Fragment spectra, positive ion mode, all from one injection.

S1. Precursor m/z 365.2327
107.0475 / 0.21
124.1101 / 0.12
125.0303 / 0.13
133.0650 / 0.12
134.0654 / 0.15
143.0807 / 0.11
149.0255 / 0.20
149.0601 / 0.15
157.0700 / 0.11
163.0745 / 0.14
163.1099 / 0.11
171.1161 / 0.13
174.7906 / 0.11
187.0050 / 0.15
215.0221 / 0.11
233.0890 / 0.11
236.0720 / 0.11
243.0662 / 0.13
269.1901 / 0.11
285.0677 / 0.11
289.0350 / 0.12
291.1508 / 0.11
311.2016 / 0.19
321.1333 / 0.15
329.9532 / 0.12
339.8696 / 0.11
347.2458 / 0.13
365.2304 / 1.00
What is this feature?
Tentative composition C21H33O5+. A better scan would help confirm this. Much of the strong signal is not assigned to this ion. It comes off at 4.4 min.

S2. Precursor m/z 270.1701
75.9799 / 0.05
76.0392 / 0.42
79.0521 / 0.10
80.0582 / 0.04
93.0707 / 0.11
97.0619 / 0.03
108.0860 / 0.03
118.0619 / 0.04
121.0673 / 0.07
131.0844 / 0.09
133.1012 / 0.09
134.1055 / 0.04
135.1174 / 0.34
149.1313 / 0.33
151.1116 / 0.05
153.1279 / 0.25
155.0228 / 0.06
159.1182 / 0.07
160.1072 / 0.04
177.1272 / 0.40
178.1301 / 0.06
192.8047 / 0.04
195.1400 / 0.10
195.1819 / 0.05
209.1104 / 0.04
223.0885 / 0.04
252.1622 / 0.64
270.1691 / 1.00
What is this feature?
C14H24NO4+; most likely C14H23NO4 as [M+H]+. No structure assigned. It comes off at 4.5 min.
Peak assignments: 270.1691 C14H24NO4+ precursor | 177.1272 C12H17O+ | 159.1182 C12H15+ | 153.1279 C10H17O+ | 151.1116 C10H15O+ | 135.1174 C10H15+ | 133.1012 C10H13+ | 93.0707 C7H9+ | 76.0392 C2H6NO2+

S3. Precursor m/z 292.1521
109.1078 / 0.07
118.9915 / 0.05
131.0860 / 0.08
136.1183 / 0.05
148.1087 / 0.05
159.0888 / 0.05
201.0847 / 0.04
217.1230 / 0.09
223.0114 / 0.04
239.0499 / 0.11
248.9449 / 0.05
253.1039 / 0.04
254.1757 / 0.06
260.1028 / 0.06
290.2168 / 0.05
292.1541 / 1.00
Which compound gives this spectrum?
Composition C14H23NNaO4+; not identified further. Another ion of the same compound would help confirm this. It comes off at 4.5 min.

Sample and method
Species: Mus musculus
MS platform: maXis
Sample: material: urine; treatment: saline, Streptococcus
Dataset: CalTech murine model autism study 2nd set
